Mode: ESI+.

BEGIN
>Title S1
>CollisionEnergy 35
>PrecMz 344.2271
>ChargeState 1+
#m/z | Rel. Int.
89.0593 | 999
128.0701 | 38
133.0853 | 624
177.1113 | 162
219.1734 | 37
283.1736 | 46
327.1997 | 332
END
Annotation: Likely heptaethylene glycol, OCCOCCOCCOCCOCCOCCOCCO (C14H30O8, [M+NH4]+). Likely class: Organooxygen compounds. Estimated probability 0.73. Elutes at 159 s.
Annotated peaks: 89.0593 C4H9O2+ from *CCOCCO; 133.0853 C6H13O3+ from *CCOCCOCCO; 177.1113 C8H17O4+ from *CCOCCOCCOCCO; 283.1736 C12H27O7+ from *OCCOCCOCCOCCOCCOCCO; 327.1997 C14H31O8+ (loss of NH3)
Structure candidates for C14H30O8 [M+NH4]+, most likely first: heptaethylene glycol, OCCOCCOCCOCCOCCOCCOCCO 0.73; none of these 0.27

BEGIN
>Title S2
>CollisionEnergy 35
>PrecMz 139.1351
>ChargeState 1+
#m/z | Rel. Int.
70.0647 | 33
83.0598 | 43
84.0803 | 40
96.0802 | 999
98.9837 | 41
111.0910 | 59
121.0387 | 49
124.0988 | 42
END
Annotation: No confident formula. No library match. Elutes at 159 s.

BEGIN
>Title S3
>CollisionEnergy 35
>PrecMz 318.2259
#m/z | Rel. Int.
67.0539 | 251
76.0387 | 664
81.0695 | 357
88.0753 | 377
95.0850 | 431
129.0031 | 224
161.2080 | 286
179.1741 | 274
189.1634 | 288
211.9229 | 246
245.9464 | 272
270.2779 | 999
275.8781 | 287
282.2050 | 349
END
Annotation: C16H32NO5+; most likely C16H31NO5 as [M+H]+. No structure assigned. This scan alone may not settle the call. Estimated probability 0.91. The spectrum may be mixed. Elutes at 159 s.
Annotated peaks: 67.0539 C5H7+; 76.0387 C2H6NO2+; 81.0695 C6H9+; 88.0753 C4H10NO+; 95.0850 C7H11+; 189.1634 C14H21+; 282.2050 C16H28NO3+ (loss of 2 H2O)

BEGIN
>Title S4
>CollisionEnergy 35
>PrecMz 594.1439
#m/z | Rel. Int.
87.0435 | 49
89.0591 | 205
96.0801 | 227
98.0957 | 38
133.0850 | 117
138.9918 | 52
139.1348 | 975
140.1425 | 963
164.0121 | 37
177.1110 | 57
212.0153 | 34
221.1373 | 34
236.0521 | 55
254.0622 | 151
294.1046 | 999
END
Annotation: No confident formula. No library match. The spectrum may be mixed. Elutes at 159 s.

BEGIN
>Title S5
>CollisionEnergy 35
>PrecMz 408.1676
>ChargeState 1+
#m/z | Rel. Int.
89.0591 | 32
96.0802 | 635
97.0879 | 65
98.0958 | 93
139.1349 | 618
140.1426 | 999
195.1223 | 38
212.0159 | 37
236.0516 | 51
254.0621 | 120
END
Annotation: Ranked ion formulas (unconfirmed): C17H30NO8S+ 0.15. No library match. Elutes at 160 s.

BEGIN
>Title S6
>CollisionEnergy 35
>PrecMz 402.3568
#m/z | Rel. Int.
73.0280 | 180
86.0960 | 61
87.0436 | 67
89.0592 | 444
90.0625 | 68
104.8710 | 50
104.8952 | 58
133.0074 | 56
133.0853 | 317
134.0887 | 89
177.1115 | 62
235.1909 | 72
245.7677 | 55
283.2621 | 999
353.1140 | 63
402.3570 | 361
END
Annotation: Tentative composition C23H48NO4+. Estimated probability 0.61. The spectrum may be mixed. Elutes at 160 s.
Annotated peaks: 73.0280 C3H5O2+; 86.0960 C5H12N+; 87.0436 C4H7O2+; 283.2621 C18H35O2+; 402.3570 precursor

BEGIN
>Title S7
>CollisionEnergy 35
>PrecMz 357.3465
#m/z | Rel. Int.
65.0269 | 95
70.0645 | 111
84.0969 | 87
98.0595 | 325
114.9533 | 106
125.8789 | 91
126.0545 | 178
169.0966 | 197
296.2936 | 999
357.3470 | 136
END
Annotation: Tentative composition C21H45N2O2+. This scan alone may not settle the call. Estimated probability 0.84. The spectrum may be mixed. Elutes at 161 s.
Annotated peaks: 70.0645 C4H8N+; 98.0595 C5H8NO+; 296.2936 C19H38NO+ (loss of C2H7NO); 357.3470 precursor
Structure candidates for C21H44N2O2 [M+H]+, most likely first: 3-(hexadecanoylamino)-N,N-dimethylpropan-1-amine oxide, CCCCCCCCCCCCCCCC(=O)NCCC[N+](C)(C)[O-] 0.27; none of these 0.73

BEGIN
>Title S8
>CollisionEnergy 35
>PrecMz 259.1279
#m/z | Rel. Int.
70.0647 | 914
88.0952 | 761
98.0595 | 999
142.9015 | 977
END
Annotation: C11H19N2O5+; most likely C11H18N2O5 as [M+H]+. No structure assigned. Estimated probability 0.74. Elutes at 161 s.
Annotated peaks: 70.0647 C4H8N+; 98.0595 C5H8NO+

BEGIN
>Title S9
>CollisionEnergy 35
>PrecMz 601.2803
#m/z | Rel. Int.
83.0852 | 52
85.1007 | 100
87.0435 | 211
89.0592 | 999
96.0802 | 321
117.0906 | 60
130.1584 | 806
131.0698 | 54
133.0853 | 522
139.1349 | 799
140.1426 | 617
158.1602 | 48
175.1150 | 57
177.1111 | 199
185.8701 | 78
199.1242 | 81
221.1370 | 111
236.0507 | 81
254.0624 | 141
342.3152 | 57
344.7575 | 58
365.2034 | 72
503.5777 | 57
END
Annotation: No confident formula. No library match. The spectrum may be mixed. Elutes at 161 s.

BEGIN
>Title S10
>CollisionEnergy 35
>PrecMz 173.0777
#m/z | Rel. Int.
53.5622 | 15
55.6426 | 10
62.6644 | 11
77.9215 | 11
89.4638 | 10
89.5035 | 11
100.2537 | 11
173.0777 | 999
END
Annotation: Ion formula C6H14NaO4+; adduct and structure open. Another ion of the same compound would help confirm this. Elutes at 162 s.

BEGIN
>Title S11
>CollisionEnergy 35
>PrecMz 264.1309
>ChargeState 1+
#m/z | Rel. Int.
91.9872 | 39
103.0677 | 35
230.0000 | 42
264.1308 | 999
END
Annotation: Ion formula C11H19N3NaO3+; adduct and structure open. Another ion of the same compound would help confirm this. Elutes at 163 s.

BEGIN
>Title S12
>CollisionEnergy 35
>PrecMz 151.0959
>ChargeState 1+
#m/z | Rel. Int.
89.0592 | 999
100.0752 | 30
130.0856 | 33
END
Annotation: Likely Triethylene glycol, OCCOCCOCCO (C6H14O4, [M+H]+). Likely class: Organooxygen compounds. Estimated probability 0.81. Elutes at 163 s.
Annotated peaks: 89.0592 C4H9O2+ from *CCOCCO
Structure candidates for C6H14O4 [M+H]+, most likely first: Triethylene glycol, OCCOCCOCCO 0.81; none of these 0.19

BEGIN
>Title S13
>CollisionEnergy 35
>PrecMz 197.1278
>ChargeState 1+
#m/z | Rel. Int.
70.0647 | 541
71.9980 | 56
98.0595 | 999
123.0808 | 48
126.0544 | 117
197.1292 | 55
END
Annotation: C10H17N2O2+; most likely C10H16N2O2 as [M+H]+. No structure assigned. Estimated probability 0.87. Elutes at 163 s.
Annotated peaks: 70.0647 C4H8N+; 98.0595 C5H8NO+ (loss of C5H9NO); 126.0544 C6H8NO2+ (loss of C4H9N); 197.1292 precursor
Structure candidates for C10H16N2O2 [M+H]+, most likely first: 1-(2-oxo-2-pyrrolidin-1-ylethyl)pyrrolidin-2-one, O=C(CN1CCCC1=O)N1CCCC1 0.23; none of these 0.77

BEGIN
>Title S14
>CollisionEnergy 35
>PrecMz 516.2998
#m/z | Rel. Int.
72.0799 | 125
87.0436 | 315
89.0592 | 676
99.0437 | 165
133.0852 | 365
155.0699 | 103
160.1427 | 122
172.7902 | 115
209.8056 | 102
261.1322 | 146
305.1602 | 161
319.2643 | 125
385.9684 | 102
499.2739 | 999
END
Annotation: C22H46NO12+; most likely C22H42O12 as [M+NH4]+. No structure assigned. Estimated probability 0.76. Elutes at 163 s.
Annotated peaks: 87.0436 C4H7O2+; 89.0592 C4H9O2+; 99.0437 C5H7O2+; 133.0852 C6H13O3+; 155.0699 C8H11O3+; 261.1322 C12H21O6+; 499.2739 C22H43O12+ (loss of NH3)
Structure candidates for C22H42O12 [M+NH4]+, most likely first: OCCOCCOCCOCCOC1COC2C(OCCOCCOCCOCCO)COC12 0.46; O=C(CCCCC(=O)OCCOCCOCCOCCO)OCCOCCOCCOCCO 0.07; none of these 0.47

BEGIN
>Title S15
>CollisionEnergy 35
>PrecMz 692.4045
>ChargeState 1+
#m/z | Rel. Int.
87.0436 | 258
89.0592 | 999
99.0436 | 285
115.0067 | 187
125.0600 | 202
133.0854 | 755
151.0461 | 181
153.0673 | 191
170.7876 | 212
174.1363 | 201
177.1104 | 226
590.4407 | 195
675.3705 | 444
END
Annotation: C30H62NO16+; most likely C30H58O16 as [M+NH4]+. No structure assigned. This scan alone may not settle the call. Estimated probability 0.91. Elutes at 164 s.
Annotated peaks: 87.0436 C4H7O2+; 89.0592 C4H9O2+; 99.0436 C5H7O2+; 133.0854 C6H13O3+; 177.1104 C8H17O4+

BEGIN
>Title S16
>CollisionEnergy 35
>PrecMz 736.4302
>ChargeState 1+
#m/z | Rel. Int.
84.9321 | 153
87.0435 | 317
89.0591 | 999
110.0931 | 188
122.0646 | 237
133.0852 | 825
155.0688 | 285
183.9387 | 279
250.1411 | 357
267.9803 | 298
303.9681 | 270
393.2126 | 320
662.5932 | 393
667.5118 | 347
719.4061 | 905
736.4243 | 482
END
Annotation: Tentative composition C32H66NO17+. The call may need more than this one scan. Elutes at 165 s.

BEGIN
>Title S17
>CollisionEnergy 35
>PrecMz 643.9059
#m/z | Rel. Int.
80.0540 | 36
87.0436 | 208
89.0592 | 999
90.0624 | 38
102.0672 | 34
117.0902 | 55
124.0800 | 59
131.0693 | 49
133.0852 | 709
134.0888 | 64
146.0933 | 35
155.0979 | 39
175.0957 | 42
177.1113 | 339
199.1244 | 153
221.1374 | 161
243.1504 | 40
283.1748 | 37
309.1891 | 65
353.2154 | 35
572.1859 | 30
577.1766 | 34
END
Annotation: No confident formula. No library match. The spectrum may be mixed. Elutes at 165 s.

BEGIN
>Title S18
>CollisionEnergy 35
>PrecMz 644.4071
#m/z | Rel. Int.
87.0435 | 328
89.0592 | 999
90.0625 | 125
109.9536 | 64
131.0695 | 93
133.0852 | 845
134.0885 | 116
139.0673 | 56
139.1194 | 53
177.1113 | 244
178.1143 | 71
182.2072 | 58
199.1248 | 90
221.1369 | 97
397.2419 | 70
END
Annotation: No confident formula. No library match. The spectrum may be mixed. Elutes at 165 s.

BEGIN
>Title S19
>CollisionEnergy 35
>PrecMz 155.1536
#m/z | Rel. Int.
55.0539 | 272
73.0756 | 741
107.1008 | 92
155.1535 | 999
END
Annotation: C9H19N2+; most likely C9H18N2 as [M+H]+. No structure assigned. Likely class: Organonitrogen compounds. Estimated probability 0.74. Elutes at 165 s.
Annotated peaks: 55.0539 C4H7+; 73.0756 C3H9N2+ (loss of C6H10); 155.1535 precursor
Structure candidates for C9H18N2 [M+H]+, most likely first: N-cyclohexyl-N-methylethanimidamide, CC(=N)N(C)C1CCCCC1 0.14; none of these 0.86

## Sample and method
Sample origin: Homo sapiens
Instrument: Obitrap ID-X Tribrid
Decomposition stage: Fresh
Material: tibial bone
Clinical group: deceased body donor
Time: 2-10 days (fresh, pre-placement)
Method: HILIC, positive ESI, metabolomics
Project: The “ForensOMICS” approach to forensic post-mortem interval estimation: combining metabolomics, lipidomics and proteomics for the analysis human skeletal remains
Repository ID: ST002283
